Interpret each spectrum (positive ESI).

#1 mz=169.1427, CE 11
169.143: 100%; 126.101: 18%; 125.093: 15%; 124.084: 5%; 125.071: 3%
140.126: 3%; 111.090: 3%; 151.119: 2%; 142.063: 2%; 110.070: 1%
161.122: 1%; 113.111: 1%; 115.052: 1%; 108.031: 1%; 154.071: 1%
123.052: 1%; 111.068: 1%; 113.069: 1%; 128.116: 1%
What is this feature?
Neutral losses: C2H7N to 124.084. Small ions: 126.101 C6H12N3+, 110.070 C5H8N3+. Formula: undetermined. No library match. Elutes at 6.3 min.

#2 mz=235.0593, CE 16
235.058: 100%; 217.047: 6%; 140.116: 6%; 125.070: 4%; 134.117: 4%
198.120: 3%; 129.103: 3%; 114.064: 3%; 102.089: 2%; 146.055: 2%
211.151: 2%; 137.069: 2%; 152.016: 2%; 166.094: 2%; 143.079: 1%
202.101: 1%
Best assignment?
Neutral losses: H2O to 217.047. Formula: undetermined. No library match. Elutes at 6.5 min.

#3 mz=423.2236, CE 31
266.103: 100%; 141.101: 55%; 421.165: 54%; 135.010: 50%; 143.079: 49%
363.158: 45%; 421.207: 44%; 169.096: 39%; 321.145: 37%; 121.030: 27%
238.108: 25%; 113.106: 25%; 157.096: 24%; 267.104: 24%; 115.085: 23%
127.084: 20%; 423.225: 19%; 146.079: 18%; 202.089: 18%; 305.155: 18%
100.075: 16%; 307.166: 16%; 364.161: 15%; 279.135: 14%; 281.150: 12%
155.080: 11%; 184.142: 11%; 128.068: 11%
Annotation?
Small ions: 155.080 C7H11N2O2+, 141.101 C7H13N2O+, 115.085 C5H11N2O+, 113.106 C6H13N2+. Formula: undetermined. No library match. Elutes at 6.3 min.

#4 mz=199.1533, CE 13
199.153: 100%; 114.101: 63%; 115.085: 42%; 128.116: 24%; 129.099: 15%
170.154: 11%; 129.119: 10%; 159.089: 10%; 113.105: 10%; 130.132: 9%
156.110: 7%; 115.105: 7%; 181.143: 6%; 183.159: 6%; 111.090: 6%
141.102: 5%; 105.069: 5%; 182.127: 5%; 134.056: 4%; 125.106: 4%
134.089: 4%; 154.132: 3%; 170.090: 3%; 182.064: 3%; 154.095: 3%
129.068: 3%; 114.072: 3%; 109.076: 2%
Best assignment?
Small ions: 154.132 C8H16N3+, 125.106 C7H13N2+, 115.085 C5H11N2O+, 114.101 C5H12N3+, 111.090 C6H11N2+. Formula: undetermined. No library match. Elutes at 6.3 min.

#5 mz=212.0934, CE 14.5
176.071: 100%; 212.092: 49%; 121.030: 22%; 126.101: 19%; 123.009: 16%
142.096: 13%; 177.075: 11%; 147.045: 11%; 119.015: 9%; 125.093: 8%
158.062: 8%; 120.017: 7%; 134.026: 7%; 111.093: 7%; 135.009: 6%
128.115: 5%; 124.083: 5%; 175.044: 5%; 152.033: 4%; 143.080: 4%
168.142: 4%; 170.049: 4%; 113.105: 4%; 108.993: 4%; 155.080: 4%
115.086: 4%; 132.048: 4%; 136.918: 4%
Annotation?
Neutral losses: 2 H2O to 176.071, C3H9NO2 to 121.030. Small ions: 126.101 C6H12N3+. Tentative formulas, best first: C7H18NO4S+ (24% of fragment height). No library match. Elutes at 6.2 min.

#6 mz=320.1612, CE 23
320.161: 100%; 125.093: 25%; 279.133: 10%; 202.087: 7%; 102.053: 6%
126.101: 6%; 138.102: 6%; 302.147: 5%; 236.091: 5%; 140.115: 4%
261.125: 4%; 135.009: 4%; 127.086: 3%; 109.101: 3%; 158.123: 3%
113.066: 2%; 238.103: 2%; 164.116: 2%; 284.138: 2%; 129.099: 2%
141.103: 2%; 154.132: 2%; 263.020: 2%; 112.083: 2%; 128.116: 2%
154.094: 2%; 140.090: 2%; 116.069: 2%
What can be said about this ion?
Small ions: 164.116 C9H14N3+, 126.101 C6H12N3+, 116.069 C5H10NO2+, 102.053 C4H8NO2+. Formula: undetermined. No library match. Elutes at 6.5 min.

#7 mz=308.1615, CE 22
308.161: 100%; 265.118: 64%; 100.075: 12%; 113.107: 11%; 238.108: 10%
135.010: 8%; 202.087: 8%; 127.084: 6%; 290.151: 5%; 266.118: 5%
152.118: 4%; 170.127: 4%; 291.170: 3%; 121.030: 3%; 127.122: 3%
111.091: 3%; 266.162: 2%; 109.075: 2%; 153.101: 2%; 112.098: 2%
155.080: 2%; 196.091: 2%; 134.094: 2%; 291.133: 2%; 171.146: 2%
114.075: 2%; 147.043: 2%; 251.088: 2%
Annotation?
Tentative formulas, best first: C12H26N3O4S+ (64% of fragment height). If right, neutral C12H25N3O4S, [M+H]+. Under C12H26N3O4S+: assigned ions: 290.151 C12H24N3O3S+, 265.118 C10H21N2O4S+, 238.108 C9H20NO4S+, 202.087 C9H16NO2S+, 170.127 C8H16N3O+, 135.010 C4H7O3S+, 127.122 C7H15N2+, 127.084 C6H11N2O+, 121.030 C4H9O2S+, 113.107 C6H13N2+, 100.075 C5H10NO+. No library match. Elutes at 6.4 min.

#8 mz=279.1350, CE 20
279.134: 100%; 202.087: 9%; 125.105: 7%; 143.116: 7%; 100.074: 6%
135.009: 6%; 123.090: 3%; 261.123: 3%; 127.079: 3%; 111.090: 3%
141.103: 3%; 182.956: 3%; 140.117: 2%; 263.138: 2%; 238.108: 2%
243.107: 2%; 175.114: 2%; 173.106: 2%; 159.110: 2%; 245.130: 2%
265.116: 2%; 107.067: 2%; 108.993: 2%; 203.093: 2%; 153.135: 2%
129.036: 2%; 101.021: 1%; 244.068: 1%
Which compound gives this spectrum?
Neutral losses: H2O to 261.123. Small ions: 173.106 C11H13N2+, 143.116 C7H15N2O+, 140.117 C7H14N3+, 111.090 C6H11N2+, 100.074 C5H10NO+. Formula: undetermined. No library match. Elutes at 6.4 min.

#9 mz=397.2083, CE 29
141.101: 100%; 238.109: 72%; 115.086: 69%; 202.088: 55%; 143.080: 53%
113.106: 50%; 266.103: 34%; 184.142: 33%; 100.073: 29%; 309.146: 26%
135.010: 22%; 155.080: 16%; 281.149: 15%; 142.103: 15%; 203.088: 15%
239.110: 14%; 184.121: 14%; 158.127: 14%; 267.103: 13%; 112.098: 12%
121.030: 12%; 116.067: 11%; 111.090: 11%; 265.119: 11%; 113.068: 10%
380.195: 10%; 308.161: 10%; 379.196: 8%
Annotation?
Small ions: 158.127 C7H16N3O+, 143.080 C6H11N2O2+, 141.101 C7H13N2O+, 115.086 C5H11N2O+, 113.106 C6H13N2+, 111.090 C6H11N2+. Formula: undetermined. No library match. Elutes at 6.3 min.

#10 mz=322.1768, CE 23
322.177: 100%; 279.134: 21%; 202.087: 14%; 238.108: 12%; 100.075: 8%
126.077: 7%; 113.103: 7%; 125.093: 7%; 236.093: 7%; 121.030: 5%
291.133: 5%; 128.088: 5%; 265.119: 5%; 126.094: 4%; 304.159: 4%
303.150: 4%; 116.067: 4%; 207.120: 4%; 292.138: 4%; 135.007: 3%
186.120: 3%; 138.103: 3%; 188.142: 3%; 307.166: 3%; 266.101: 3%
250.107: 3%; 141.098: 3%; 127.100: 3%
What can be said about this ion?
Neutral losses: CH5N to 291.133. Small ions: 100.075 C5H10NO+. Tentative formulas, best first: C13H28N3O4S+ (55% of fragment height). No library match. Elutes at 6.4 min.

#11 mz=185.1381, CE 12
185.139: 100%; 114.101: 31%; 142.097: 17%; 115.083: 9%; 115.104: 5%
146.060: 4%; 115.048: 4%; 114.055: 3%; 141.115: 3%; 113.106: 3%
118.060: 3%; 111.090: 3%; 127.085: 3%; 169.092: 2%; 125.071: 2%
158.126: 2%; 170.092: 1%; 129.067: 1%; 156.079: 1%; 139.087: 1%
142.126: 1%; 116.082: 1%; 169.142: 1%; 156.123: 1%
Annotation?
Small ions: 127.085 C6H11N2O+, 114.101 C5H12N3+, 113.106 C6H13N2+. Formula: undetermined. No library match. Elutes at 6.2 min.

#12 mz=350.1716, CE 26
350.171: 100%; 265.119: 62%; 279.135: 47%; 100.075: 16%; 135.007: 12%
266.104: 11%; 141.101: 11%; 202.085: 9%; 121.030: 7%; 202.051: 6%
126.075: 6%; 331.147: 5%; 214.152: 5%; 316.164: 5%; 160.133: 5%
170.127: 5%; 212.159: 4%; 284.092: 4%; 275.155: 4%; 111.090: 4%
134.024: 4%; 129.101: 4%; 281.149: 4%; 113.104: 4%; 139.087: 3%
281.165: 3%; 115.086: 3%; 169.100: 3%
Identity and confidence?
Probably not a sample metabolite as such: iron adduct ion, FeC15H34O5+. Confidence 0.57. Elutes at 6.5 min.

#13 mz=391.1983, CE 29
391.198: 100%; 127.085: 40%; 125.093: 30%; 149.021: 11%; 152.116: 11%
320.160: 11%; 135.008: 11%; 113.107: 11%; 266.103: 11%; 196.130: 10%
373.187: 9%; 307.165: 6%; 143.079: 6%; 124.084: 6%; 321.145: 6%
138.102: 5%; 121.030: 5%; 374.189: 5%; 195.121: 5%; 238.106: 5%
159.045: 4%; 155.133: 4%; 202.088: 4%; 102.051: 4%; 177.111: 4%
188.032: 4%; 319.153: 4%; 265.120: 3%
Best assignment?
Neutral losses: H2O to 373.187. Small ions: 127.085 C6H11N2O+. Formula: undetermined. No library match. Elutes at 6.3 min.

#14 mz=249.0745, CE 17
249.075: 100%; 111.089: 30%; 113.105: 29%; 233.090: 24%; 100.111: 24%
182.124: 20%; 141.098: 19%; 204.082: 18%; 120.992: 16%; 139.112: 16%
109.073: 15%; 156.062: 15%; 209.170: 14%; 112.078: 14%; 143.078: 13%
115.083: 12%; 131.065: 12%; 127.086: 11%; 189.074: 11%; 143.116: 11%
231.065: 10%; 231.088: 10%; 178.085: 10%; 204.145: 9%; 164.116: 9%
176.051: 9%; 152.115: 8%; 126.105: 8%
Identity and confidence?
Small ions: 100.111 C6H14N+. Formula: undetermined. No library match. Elutes at 6.3 min.

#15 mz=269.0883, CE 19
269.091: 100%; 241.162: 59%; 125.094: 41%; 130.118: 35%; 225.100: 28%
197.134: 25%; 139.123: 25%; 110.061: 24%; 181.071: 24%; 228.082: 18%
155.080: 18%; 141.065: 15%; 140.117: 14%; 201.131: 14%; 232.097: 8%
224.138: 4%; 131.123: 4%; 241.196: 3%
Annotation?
Small ions: 155.080 C7H11N2O2+, 140.117 C7H14N3+. Formula: undetermined. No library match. Elutes at 6.1 min.

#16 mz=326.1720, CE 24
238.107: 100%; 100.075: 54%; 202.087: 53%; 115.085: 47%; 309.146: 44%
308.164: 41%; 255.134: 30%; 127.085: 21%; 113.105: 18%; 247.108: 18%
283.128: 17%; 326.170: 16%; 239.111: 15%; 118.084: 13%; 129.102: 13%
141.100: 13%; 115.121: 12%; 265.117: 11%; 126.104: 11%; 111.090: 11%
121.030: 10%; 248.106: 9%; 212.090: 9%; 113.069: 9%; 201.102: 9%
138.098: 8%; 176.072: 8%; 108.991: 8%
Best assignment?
Tentative formulas, best first: C12H28N3O5S+ (61% of fragment height). If right, neutral C12H27N3O5S, [M+H]+. Under C12H28N3O5S+: fragments: 283.128 C10H23N2O5S+, 255.134 C9H23N2O4S+, 247.108 C10H19N2O3S+, 238.107 C9H20NO4S+, 202.087 C9H16NO2S+, 176.072 C7H14NO2S+, 141.100 C7H13N2O+, 127.085 C6H11N2O+, 121.030 C4H9O2S+, 115.121 C6H15N2+, 115.085 C5H11N2O+, 113.105 C6H13N2+, 113.069 C5H9N2O+, 111.090 C6H11N2+, 100.075 C5H10NO+. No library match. Elutes at 6.3 min.

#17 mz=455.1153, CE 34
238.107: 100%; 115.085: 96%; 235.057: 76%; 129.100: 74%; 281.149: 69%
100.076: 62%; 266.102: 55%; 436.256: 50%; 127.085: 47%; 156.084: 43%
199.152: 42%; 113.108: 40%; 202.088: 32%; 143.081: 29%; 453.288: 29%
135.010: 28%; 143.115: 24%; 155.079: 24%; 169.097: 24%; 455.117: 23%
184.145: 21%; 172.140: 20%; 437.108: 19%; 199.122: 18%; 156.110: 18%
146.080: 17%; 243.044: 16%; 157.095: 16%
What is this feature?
Small ions: 157.095 C7H13N2O2+, 127.085 C6H11N2O+, 115.085 C5H11N2O+. Formula: undetermined. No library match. Elutes at 6.6 min.

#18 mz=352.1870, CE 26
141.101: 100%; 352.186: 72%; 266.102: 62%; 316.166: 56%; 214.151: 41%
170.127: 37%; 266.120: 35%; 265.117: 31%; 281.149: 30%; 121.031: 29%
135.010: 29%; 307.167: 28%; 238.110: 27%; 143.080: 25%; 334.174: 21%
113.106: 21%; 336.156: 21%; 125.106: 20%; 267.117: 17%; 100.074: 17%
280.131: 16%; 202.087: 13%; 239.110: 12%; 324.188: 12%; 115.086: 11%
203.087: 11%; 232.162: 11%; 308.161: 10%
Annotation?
Neutral losses: 2 H2O to 316.166. Small ions: 170.127 C8H16N3O+, 143.080 C6H11N2O2+, 141.101 C7H13N2O+, 125.106 C7H13N2+, 113.106 C6H13N2+. Formula: undetermined. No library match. Elutes at 6.4 min.

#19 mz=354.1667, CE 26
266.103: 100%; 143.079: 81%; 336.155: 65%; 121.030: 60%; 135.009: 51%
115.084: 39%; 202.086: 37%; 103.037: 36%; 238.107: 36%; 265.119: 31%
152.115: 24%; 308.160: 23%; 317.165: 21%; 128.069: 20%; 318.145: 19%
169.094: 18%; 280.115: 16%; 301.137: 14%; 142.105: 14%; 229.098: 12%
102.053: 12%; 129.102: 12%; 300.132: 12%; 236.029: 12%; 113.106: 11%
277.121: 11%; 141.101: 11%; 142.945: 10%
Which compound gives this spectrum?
Neutral losses: H2O to 336.155, 2 H2O to 318.145, CH2O2 to 308.160. Small ions: 143.079 C6H11N2O2+, 141.101 C7H13N2O+, 128.069 C6H10NO2+, 113.106 C6H13N2+, 103.037 C4H7O3+. Formula: undetermined. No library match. Elutes at 6.3 min.

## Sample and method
Species: Homo sapiens
Acquired on: Agilent 6550 QTOF
This injection: method: HILIC positive mode; material: follicular fluid; fertility status: Control; sample source: Follicular fluid
Project: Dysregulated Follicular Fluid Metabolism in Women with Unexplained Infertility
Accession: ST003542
